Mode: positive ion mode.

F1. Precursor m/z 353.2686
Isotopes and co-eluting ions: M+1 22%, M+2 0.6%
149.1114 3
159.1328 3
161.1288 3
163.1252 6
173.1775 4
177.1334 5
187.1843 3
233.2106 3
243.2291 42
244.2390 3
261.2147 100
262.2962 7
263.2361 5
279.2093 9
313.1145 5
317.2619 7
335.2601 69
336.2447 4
Composition C21H37O4+; not identified further. This scan alone may not settle the call. Much of the strong signal is not assigned to this ion. tR 2450 s. Collision energy 35.

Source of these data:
Listed for the study as a whole: Jatropha curcas, blank sample
Mass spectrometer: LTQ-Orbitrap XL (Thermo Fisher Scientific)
This injection: isolate: KDRI2022_SE15_JC0001; organism: Jatropha curcas; tissue: fruit
Dataset: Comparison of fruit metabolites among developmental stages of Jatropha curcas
